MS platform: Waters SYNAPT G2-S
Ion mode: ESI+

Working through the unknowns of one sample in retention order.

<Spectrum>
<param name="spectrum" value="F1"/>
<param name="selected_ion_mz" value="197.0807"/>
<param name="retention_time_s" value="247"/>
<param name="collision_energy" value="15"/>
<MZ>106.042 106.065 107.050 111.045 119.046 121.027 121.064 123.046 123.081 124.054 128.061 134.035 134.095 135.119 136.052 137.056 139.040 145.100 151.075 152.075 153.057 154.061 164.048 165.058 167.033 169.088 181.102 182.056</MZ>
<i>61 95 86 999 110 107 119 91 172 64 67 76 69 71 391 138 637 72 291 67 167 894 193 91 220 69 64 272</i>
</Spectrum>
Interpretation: The ion is C10H13O4+. This scan alone may not settle the call.
Annotated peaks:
167.033 C8H7O4+ loss of C2H6
151.075 C9H11O2+ loss of CH2O2
139.040 C7H7O3+ loss of C3H6O
123.081 C8H11O+ loss of C2H2O3
121.064 C8H9O+ loss of C2H4O3
121.027 C7H5O2+ loss of C3H8O2
111.045 C6H7O2+ loss of C4H6O2
107.050 C7H7O+ loss of C3H6O3

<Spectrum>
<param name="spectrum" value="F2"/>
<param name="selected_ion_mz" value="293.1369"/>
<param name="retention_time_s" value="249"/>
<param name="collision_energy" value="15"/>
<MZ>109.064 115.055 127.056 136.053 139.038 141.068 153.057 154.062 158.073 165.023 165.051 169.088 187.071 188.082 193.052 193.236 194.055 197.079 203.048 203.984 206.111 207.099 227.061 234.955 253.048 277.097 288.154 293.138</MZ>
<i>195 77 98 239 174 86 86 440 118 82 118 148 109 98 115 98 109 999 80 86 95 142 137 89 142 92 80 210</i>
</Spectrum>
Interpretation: Best ion formula, uncertain: C16H21O5+. This scan alone may not settle the call.
Annotated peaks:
293.138 C16H21O5+ (precursor)
197.079 C10H13O4+ loss of C6H8O
169.088 C9H13O3+
139.038 C7H7O3+
115.055 C9H7+
109.064 C7H9O+

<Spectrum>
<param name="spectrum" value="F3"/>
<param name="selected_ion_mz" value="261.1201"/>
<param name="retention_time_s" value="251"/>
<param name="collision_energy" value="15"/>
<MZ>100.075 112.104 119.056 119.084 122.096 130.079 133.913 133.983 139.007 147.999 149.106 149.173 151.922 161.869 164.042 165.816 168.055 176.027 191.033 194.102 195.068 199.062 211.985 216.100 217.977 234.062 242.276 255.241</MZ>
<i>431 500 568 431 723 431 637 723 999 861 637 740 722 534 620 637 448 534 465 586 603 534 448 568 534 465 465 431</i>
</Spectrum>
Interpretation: Best ion formula, uncertain: C12H18N2NaO3+. This ion alone may not settle the call. Much of the strong signal is not assigned to this ion.

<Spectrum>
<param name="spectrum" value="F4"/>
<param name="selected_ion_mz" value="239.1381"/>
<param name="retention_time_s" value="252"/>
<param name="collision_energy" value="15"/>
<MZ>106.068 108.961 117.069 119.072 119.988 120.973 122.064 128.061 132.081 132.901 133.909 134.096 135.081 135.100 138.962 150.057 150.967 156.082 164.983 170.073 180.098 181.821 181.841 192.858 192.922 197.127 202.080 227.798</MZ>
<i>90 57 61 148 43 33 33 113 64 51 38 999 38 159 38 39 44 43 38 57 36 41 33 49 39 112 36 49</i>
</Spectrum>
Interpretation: Likely formula C12H18N2O3 ([M+H]+, ion C12H19N2O3+). Likely class: Carboxylic acids and derivatives. This scan alone may not settle the call.
Annotated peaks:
197.127 C10H17N2O2+ loss of C2H2O
156.082 C11H10N+ loss of CH9NO3
134.096 C9H12N+
132.081 C9H10N+
117.069 C9H9+
Chance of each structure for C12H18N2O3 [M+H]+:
CC(=O)NC(CCCCn1cccc1)C(=O)O (in silico): 0.19
something else: 0.81

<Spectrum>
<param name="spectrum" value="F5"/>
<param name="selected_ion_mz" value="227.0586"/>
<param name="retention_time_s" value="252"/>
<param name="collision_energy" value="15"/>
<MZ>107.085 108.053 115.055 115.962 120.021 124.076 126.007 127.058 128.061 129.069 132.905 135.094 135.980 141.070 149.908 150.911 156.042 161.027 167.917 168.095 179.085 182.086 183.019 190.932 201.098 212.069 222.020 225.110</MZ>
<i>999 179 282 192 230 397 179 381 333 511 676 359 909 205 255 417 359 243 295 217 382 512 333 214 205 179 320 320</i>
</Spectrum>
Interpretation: Best ion formula, uncertain: C8H11N4O2S+. This scan alone may not settle the call. Much of the strong signal is not assigned to this ion.

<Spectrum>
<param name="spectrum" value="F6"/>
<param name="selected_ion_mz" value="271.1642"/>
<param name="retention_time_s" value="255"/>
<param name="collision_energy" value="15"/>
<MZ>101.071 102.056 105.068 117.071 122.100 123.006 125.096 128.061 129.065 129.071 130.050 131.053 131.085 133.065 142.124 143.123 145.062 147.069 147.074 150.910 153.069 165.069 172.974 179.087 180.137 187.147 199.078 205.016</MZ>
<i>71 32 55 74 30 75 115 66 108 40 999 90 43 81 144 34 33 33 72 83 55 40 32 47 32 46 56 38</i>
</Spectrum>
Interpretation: Likely formula C13H22N2O4 ([M+H]+, ion C13H23N2O4+). Likely class: Carboxylic acids and derivatives.
Annotated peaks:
153.069 C12H9+
142.124 C8H16NO+
133.065 C9H9O+
131.085 C10H11+
130.050 C5H8NO3+
129.071 C10H9+
129.065 C5H9N2O2+
125.096 C8H13O+
117.071 C9H9+
101.071 C4H9N2O+

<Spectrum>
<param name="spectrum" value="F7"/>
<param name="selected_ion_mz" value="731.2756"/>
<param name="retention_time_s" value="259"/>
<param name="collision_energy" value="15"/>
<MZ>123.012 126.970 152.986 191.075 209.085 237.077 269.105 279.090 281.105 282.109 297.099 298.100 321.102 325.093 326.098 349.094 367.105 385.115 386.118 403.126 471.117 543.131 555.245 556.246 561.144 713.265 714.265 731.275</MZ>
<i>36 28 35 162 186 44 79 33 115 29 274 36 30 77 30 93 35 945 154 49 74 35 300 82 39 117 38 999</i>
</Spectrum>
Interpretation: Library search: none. Tentative formulas, best first: C39H44N2O10P+ (100% of fragment height). Neutral losses: H2O to 713.265, C6H8O6 to 555.245.

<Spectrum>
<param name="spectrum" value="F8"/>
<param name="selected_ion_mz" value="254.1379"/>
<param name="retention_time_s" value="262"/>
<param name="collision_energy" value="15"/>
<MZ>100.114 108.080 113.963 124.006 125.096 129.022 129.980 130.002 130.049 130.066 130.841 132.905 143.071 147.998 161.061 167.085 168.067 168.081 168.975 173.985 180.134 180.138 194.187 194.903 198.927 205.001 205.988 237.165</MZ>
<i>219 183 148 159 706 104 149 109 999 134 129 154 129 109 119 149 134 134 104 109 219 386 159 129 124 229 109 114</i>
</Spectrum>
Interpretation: Best ion formula, uncertain: C13H20NO4+. This ion alone may not settle the call.
Annotated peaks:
180.138 C11H18NO+ loss of C2H2O3
168.081 C12H10N+ loss of CH10O4
168.067 C8H10NO3+ loss of C5H10O
161.061 C10H9O2+ loss of C3H11NO2
143.071 C7H11O3+
130.066 C9H8N+
130.049 C5H8NO3+
125.096 C8H13O+
108.080 C7H10N+

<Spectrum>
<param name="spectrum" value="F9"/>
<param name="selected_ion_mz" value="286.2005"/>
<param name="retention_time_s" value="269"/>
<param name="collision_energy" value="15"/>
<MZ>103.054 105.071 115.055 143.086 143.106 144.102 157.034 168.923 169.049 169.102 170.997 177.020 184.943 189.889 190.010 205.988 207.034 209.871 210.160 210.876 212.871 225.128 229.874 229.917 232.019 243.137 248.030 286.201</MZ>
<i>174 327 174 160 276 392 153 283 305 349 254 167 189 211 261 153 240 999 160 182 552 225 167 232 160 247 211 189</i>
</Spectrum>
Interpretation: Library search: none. No formula scored well.

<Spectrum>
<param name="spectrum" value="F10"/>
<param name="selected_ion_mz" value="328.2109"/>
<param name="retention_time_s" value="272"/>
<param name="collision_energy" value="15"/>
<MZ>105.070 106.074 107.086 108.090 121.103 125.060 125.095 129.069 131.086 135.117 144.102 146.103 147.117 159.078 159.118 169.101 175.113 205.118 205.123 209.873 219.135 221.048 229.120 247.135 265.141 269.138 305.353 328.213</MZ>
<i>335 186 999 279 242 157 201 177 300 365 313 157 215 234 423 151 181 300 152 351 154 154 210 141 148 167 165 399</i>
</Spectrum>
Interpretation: Best ion formula, uncertain: C17H30NO5+. The call may need more than this one scan.
Annotated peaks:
328.213 C17H30NO5+ (precursor)
269.138 C14H21O5+ loss of C3H9N
175.113 C12H15O+
169.101 C13H13+
159.118 C12H15+
147.117 C11H15+
144.102 C7H14NO2+
135.117 C10H15+
131.086 C10H11+
129.069 C10H9+
125.095 C8H13O+
125.060 C7H9O2+
107.086 C8H11+
105.070 C8H9+

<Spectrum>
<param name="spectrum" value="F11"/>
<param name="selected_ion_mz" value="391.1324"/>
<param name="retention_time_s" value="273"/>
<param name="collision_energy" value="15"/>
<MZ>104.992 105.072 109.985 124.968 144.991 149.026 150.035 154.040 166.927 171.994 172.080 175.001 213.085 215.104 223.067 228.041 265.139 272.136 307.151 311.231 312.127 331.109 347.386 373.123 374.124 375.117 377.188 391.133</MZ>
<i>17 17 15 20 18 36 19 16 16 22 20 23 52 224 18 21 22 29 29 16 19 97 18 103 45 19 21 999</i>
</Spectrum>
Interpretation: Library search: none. No formula scored well. Neutral losses: H2O to 373.123.

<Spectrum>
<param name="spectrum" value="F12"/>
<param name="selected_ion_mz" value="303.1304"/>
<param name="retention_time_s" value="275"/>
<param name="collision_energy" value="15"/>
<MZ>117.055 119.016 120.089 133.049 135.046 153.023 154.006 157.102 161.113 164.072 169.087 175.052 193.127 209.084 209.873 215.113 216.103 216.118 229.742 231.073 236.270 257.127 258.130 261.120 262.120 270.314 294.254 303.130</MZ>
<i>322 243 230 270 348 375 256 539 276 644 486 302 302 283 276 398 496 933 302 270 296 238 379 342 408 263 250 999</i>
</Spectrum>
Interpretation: Best ion formula, uncertain: C14H20N2NaO4+. This ion alone may not settle the call.

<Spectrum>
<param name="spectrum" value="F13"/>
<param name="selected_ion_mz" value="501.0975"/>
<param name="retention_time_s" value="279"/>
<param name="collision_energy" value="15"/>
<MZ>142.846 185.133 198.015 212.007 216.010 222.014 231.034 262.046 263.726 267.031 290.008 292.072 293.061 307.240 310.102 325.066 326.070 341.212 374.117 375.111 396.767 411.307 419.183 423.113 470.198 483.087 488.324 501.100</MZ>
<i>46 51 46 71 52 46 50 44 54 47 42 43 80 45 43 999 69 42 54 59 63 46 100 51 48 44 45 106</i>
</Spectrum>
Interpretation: Best ion formula, uncertain: C22H22NaO12+. This scan alone may not settle the call.
Annotated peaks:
501.100 C22H22NaO12+ (precursor)
483.087 C22H20NaO11+ loss of H2O
375.111 C19H19O8+
325.066 C16H14NaO6+
231.034 C5H11O10+
185.133 C14H17+

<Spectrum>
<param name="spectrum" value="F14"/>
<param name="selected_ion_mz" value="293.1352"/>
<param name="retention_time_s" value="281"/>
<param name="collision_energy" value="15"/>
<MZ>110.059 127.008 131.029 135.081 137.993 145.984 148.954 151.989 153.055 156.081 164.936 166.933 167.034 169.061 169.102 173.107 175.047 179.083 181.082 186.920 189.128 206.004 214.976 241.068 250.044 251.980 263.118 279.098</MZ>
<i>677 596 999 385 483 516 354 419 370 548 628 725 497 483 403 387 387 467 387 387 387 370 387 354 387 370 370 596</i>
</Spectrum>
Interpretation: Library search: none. No formula scored well. Fragments with one fitting formula: 169.102 C13H13+, 156.081 C11H10N+.

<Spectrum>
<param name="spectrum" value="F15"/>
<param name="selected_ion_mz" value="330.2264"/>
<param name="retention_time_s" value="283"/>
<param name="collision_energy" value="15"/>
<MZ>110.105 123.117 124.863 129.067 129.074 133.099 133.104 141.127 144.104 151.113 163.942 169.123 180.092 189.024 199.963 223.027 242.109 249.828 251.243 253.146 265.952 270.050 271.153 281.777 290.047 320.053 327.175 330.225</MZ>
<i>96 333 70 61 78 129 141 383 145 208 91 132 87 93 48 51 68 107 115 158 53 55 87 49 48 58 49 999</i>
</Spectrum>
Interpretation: Best ion formula, uncertain: C17H32NO5+.
